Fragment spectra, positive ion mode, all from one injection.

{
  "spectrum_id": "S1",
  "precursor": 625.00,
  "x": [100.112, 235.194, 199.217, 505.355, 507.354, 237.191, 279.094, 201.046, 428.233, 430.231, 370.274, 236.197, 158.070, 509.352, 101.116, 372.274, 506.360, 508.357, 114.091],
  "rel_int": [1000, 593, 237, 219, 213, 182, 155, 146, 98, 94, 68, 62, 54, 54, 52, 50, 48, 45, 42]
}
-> Reads as inorganic or metal-containing ion. This scan alone may not settle the call. Estimated probability 0.78. It comes off at 99 s.

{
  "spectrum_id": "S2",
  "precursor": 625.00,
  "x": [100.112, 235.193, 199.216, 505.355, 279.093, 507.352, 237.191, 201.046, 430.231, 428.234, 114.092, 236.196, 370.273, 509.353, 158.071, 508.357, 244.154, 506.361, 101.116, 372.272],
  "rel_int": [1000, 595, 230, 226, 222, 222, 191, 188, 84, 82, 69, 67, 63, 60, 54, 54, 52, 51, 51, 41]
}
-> Reads as inorganic or metal-containing ion. This scan alone may not settle the call. Estimated probability 0.78. It comes off at 101 s.

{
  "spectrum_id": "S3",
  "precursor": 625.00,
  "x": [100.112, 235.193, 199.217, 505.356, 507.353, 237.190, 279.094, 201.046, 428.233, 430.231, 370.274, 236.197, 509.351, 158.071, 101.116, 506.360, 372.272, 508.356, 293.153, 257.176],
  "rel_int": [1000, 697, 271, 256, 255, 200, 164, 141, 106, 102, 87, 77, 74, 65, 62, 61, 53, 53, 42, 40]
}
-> Reads as inorganic or metal-containing ion. This scan alone may not settle the call. Estimated probability 0.78. It comes off at 99 s.

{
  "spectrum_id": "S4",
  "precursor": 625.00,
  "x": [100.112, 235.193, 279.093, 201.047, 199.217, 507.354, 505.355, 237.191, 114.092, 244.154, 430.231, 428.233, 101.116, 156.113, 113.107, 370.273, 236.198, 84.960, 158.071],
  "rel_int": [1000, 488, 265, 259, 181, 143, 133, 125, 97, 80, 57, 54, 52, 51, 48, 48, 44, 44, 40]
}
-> Reads as inorganic or metal-containing ion. This scan alone may not settle the call. Estimated probability 0.78. It comes off at 102 s.

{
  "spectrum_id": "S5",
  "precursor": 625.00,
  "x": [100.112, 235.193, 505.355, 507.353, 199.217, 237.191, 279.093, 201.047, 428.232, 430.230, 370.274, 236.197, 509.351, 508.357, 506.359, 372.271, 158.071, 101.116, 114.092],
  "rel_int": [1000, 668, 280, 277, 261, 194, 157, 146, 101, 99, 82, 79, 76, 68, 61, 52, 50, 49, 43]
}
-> Reads as inorganic or metal-containing ion. This scan alone may not settle the call. Estimated probability 0.78. It comes off at 99 s.

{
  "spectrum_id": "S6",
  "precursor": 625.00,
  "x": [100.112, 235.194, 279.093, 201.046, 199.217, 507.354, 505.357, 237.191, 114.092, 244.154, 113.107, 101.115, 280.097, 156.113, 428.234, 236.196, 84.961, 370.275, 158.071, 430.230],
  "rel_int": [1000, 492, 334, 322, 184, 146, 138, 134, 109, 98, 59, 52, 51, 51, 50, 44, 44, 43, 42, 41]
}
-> Reads as inorganic or metal-containing ion. This scan alone may not settle the call. Estimated probability 0.78. It comes off at 103 s.

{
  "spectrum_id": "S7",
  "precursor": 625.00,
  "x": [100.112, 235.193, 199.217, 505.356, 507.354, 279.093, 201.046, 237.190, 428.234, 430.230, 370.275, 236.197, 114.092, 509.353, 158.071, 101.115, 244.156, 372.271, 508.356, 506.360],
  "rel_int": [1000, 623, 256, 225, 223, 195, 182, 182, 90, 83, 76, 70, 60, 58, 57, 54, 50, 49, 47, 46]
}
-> Reads as inorganic or metal-containing ion. This scan alone may not settle the call. Estimated probability 0.78. It comes off at 100 s.

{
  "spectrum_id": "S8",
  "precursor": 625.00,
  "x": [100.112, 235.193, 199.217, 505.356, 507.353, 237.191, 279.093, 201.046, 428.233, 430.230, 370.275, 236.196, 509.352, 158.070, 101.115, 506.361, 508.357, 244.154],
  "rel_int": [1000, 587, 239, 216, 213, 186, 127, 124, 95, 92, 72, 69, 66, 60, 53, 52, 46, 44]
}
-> Reads as inorganic or metal-containing ion. This scan alone may not settle the call. Estimated probability 0.78. It comes off at 99 s.

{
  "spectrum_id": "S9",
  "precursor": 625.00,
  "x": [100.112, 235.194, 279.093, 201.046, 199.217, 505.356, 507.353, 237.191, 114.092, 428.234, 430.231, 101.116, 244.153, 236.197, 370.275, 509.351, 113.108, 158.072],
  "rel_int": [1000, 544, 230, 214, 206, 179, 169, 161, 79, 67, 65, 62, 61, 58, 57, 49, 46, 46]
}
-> Reads as inorganic or metal-containing ion. This scan alone may not settle the call. Estimated probability 0.78. It comes off at 102 s.

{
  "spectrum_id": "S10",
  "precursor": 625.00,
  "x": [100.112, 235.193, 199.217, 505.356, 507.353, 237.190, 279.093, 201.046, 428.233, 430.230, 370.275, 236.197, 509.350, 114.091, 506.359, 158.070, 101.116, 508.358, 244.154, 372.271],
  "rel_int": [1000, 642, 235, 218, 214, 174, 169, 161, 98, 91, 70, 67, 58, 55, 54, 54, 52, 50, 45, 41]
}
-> Reads as inorganic or metal-containing ion. This scan alone may not settle the call. Estimated probability 0.78. It comes off at 100 s.

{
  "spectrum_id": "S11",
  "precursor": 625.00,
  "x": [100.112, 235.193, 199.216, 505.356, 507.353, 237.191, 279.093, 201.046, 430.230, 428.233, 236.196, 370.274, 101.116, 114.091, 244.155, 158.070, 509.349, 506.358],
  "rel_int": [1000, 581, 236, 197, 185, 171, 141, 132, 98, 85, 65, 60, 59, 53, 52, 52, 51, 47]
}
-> Reads as inorganic or metal-containing ion. This scan alone may not settle the call. Estimated probability 0.78. It comes off at 100 s.

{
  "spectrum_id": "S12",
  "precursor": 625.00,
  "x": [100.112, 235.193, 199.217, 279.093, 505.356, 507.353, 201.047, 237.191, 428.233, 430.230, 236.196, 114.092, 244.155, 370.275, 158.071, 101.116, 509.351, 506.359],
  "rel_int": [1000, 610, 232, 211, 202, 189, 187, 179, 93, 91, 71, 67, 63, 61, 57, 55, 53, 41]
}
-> Reads as inorganic or metal-containing ion. This scan alone may not settle the call. Estimated probability 0.78. It comes off at 101 s.

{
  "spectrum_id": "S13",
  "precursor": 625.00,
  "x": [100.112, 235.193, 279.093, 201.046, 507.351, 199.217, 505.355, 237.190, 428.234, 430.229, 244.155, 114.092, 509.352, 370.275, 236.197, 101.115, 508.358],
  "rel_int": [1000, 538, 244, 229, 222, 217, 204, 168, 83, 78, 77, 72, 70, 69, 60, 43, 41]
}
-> Reads as inorganic or metal-containing ion. This scan alone may not settle the call. Estimated probability 0.78. It comes off at 102 s.

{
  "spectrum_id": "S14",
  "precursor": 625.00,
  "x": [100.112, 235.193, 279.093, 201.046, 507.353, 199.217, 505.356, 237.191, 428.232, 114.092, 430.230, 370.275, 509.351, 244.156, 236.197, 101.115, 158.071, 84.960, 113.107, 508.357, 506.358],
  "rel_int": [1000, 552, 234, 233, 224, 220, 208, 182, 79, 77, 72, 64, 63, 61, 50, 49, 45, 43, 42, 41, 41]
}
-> Reads as inorganic or metal-containing ion. This scan alone may not settle the call. Estimated probability 0.78. It comes off at 101 s.

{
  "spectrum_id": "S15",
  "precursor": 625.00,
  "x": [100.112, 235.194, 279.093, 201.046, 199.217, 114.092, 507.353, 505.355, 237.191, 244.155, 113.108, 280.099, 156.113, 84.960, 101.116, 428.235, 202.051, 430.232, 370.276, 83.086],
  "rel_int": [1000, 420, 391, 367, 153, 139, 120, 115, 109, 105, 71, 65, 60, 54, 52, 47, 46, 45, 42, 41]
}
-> Reads as inorganic or metal-containing ion. This scan alone may not settle the call. Estimated probability 0.78. It comes off at 103 s.

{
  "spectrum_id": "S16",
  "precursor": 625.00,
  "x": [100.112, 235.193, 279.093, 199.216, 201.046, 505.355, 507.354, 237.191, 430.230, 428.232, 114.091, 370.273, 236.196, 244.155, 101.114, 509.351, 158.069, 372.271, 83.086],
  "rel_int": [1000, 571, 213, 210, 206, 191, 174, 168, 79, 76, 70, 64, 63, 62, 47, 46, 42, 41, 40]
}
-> Reads as inorganic or metal-containing ion. This scan alone may not settle the call. Estimated probability 0.78. It comes off at 101 s.

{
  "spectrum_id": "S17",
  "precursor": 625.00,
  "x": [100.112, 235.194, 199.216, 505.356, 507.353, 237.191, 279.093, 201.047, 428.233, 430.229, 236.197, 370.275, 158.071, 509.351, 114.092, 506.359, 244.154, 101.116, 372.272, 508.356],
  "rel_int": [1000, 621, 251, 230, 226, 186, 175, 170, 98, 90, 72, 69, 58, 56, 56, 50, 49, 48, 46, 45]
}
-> Reads as inorganic or metal-containing ion. This scan alone may not settle the call. Estimated probability 0.78. It comes off at 100 s.

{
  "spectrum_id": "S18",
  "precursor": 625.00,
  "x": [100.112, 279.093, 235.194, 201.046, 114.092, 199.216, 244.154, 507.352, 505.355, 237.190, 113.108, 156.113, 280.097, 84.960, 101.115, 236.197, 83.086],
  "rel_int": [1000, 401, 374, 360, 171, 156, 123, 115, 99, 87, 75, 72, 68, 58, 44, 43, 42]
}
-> Reads as inorganic or metal-containing ion. This scan alone may not settle the call. Estimated probability 0.78. It comes off at 103 s.

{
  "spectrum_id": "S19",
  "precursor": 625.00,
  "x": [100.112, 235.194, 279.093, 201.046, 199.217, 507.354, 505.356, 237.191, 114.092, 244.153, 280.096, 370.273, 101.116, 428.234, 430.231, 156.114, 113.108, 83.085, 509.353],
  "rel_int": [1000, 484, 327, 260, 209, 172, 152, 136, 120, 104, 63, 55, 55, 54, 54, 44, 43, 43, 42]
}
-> Reads as inorganic or metal-containing ion. This scan alone may not settle the call. Estimated probability 0.78. It comes off at 102 s.

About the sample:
Source given for the study: cover crops
Setting: hydroponic
Method: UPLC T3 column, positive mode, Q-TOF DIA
Material: root exudate
Study: CoverCrop RootExudates LCMS/MS DIA
MassIVE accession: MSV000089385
